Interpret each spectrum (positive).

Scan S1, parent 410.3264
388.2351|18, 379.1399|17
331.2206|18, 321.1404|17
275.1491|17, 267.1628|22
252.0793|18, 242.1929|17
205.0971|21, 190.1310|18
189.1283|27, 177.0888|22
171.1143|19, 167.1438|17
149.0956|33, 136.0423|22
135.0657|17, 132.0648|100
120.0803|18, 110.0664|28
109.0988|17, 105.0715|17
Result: Fragment formulas: 149.0956 C10H13O+, 132.0648 C5H10NO3+. The ion is C24H44NO4+. Much of the strong signal is not assigned to this ion. RT = 551 s

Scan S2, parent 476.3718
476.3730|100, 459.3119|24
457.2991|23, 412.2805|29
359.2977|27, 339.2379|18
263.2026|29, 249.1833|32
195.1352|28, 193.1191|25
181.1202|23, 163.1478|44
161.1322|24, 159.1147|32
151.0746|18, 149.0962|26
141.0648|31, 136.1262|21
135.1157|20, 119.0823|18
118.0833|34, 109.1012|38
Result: Ion formula probably C29H50NO4+. A better scan would help confirm this. RT = 458 s

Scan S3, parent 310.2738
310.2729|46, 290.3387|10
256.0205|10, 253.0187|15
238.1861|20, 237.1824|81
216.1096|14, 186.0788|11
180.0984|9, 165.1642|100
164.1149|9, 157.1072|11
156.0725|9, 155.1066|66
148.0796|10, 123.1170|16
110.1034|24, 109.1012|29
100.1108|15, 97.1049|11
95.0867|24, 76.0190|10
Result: Peaks explained: 165.1642 C12H21+, 155.1066 C9H15O2+. The ion is C19H36NO2+. RT = 419 s

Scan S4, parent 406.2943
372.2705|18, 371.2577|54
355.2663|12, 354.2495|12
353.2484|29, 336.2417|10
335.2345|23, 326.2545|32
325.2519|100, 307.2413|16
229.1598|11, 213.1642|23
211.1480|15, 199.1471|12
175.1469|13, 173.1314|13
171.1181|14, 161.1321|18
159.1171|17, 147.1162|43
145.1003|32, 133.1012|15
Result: Peaks explained: 371.2577 C24H35O3+, 325.2519 C23H33O+. Ion C24H40NO4+, likely [M+NH4]+ of C24H36O4; structure open. Confidence 0.83. RT = 483 s.
Structure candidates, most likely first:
  3,12-Diketocholanic acid, CC(CCC(=O)O)C1CCC2C3CCC4CC(=O)CCC4(C)C3CC(=O)C12C as [M+NH4]+ 0.49
  CC(CCC(N)=O)C1CCC2C3C(O)CC4CC(O)CCC4(C)C3CC(=O)C12C as [M+H]+ 0.04
  7,12-Dioxo-5beta-cholan-24-oic acid, CC(CCC(=O)O)C1CCC2C3C(=O)CC4CCCCC4(C)C3CC(=O)C12C as [M+NH4]+ 0.03
  none of these 0.44

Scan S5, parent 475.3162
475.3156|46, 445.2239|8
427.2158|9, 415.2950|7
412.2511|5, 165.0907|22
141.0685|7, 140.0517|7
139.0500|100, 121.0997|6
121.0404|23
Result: Assigned ions: 415.2950 C25H39N2O3+, 165.0907 C10H13O2+, 139.0500 C6H7N2O2+. Ion formula probably C27H43N2O5+. Confidence 0.55. RT = 483 s

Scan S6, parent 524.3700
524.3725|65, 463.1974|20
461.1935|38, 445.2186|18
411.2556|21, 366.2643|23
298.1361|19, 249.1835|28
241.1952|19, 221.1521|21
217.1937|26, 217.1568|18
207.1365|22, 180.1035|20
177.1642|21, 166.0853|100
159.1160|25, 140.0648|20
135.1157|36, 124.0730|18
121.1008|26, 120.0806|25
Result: Low-mass fragments fit 159.1160 C12H15+, 121.1008 C9H13+, 120.0806 C8H10N+. RT = 487 s

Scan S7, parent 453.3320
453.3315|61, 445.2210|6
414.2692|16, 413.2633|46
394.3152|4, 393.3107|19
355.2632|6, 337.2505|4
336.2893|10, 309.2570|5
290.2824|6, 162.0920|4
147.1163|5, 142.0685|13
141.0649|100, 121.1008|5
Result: Assigned ions: 393.3107 C23H41N2O3+, 141.0649 C6H9N2O2+. Ion formula probably C25H45N2O5+. Confidence 0.53. RT = 474 s

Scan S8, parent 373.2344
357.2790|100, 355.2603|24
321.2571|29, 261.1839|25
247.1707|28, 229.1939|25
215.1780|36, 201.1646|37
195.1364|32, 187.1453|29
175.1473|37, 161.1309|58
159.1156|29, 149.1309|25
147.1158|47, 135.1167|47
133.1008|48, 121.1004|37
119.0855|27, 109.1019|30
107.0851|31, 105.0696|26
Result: Ion C21H34NaO4+, likely [M+Na]+ of C21H34O4; structure open. Confidence 0.71. RT = 498 s.
Structure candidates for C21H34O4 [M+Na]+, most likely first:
  Tetrahydrocorticosterone, CC12CC(O)C3C(CCC4CC(O)CCC43C)C1CCC2C(=O)CO 0.38
  3,16,17-trihydroxy-17-acetyl-androstane, CC(=O)C1(O)C(O)CC2C3CCC4CC(O)CCC4(C)C3CCC21C 0.07
  COC(=O)C1CC(O)C2C3CCC4CC(O)CCC4(C)C3CCC12C 0.06
  COC(=O)C1CCC2C3CCC4CC(O)CCC4(C)C3CC(O)C12C 0.05
  none of these 0.44

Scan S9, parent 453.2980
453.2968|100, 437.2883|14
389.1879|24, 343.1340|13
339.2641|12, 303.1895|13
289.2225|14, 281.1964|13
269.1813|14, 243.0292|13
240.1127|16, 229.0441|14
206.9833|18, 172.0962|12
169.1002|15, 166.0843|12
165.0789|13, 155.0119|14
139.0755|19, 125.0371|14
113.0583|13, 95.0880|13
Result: Ion formula probably C27H42NaO4+. This ion alone may not settle the call. Much of the strong signal is not assigned to this ion. RT = 562 s

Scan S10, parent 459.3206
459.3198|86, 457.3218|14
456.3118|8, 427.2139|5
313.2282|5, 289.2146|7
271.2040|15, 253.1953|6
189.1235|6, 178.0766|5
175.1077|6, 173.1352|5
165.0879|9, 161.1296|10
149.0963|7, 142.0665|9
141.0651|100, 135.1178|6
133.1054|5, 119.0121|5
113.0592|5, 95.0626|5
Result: Fragments: 271.2040 C19H27O+, 149.0963 C10H13O+, 141.0651 C6H9N2O2+. Ion formula probably C27H43N2O4+. Confidence 0.55. RT = 490 s

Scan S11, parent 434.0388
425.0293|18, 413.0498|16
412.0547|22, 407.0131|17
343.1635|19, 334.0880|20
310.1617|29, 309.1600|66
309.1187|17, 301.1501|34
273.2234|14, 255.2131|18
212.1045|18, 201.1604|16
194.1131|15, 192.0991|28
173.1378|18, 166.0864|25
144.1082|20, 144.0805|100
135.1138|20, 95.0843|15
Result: The ion is C17H12F3N3NaO4S+. This ion alone may not settle the call. Much of the strong signal is not assigned to this ion. RT = 421 s

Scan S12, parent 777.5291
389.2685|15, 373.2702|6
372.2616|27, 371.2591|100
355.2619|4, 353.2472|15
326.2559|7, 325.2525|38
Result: Fragments: 389.2685 C24H37O4+, 353.2472 C24H33O2+, 325.2525 C23H33O+. The ion is C48H73O8+. RT = 476 s

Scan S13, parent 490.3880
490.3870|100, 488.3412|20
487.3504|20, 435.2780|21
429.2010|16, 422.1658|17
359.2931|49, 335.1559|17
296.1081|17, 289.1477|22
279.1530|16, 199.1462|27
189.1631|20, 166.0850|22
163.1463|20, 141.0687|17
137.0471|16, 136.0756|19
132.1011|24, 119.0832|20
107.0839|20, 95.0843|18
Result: Fragment formulas: 359.2931 C24H39O2+, 189.1631 C14H21+, 166.0850 C9H12NO2+, 132.1011 C6H14NO2+. Ion formula probably C30H52NO4+. RT = 460 s

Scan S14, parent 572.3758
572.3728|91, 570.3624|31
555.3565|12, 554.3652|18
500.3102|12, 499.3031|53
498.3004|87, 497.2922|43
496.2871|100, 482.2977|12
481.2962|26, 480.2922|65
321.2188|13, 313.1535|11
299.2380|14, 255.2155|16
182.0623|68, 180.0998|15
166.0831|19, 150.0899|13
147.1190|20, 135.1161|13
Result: Precursor loses H2O to 554.3652. Low-mass fragments fit 135.1161 C10H15+. RT = 440 s

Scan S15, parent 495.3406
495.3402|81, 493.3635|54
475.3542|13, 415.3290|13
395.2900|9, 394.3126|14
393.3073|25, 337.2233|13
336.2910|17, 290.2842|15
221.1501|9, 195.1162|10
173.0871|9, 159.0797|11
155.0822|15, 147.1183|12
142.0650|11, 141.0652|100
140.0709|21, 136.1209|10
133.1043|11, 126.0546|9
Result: Low-mass fragments fit 142.0650 C10H8N+, 141.0652 C6H9N2O2+, 140.0709 C7H10NO2+. RT = 511 s

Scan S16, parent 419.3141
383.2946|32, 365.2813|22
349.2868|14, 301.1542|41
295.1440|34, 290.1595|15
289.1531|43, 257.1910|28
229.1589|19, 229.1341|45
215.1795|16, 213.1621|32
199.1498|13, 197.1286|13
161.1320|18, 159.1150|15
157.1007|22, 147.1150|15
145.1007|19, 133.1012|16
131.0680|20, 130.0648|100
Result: Precursor loses 3 H2O to 365.2813. Low-mass fragments fit 157.1007 C12H13+, 145.1007 C11H13+, 130.0648 C9H8N+. RT = 452 s

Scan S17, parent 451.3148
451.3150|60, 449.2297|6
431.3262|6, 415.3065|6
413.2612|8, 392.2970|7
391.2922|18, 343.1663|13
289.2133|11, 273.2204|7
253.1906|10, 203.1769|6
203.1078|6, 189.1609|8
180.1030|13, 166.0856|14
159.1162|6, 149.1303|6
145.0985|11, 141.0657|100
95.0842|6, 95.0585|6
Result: Precursor loses C2H4O2 to 391.2922. Low-mass fragments fit 159.1162 C12H15+, 141.0657 C6H9N2O2+. RT = 447 s

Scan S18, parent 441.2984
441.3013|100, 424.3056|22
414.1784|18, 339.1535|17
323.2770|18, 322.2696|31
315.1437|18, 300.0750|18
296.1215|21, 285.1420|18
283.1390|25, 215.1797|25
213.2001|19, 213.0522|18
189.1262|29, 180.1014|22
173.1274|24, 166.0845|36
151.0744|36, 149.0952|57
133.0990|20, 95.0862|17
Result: Ion formula probably C28H41O4+. This spectrum alone may not be enough to confirm it. Much of the strong signal is not assigned to this ion. RT = 456 s

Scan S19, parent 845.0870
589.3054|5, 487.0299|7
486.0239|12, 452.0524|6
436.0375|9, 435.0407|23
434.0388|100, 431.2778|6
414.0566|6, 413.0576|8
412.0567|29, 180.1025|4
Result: Ion formula probably C34H24F6N6NaO8S2+. Confidence 0.76. RT = 424 s

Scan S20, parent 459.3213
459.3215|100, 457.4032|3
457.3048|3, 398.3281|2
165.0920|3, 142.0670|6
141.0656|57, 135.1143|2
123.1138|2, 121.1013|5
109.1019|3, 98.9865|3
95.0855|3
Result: Fragments: 141.0656 C6H9N2O2+, 121.1013 C9H13+. Ion formula probably C27H43N2O4+. Confidence 0.81. RT = 531 s

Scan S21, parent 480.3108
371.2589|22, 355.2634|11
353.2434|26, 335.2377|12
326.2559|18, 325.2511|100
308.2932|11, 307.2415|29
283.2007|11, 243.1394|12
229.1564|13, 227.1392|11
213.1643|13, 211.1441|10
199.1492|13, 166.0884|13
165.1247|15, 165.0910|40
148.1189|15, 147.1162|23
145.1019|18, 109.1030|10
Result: Ion C30H42NO4+, likely [M+H]+ of C30H41NO4; structure open. A better scan would help confirm this. Confidence 0.71. RT = 550 s.
Structure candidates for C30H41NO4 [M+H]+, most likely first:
  CC(CCC(=O)Nc1ccc(O)cc1)C1CCC2C3CCC4CC(=O)CCC4(C)C3CC(=O)C12C (in silico) 0.07
  CC(CCC(=O)Nc1ccccc1O)C1CCC2C3CCC4CC(=O)CCC4(C)C3CC(=O)C12C (in silico) 0.04
  none of these 0.89

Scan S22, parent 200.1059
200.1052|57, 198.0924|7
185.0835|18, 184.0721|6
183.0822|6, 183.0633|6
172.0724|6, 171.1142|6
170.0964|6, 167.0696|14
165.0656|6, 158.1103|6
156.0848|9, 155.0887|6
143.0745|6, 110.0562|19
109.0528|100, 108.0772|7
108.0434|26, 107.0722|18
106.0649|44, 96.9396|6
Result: Ion C13H14NO+, likely [M+H]+ of C13H13NO; structure open. A better scan would help confirm this. Confidence 0.79. RT = 412 s.
Structure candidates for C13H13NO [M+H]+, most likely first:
  p-(p-Toluidino)phenol, Cc1ccc(Nc2ccc(O)cc2)cc1 0.18
  none of these 0.82

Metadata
Organisms in the study include: Homo sapiens, Rattus norvegicus
MS platform: maXis
Preparation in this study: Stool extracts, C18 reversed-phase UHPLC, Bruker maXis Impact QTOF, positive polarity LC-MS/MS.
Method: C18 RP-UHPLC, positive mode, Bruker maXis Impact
Material: stool
Project: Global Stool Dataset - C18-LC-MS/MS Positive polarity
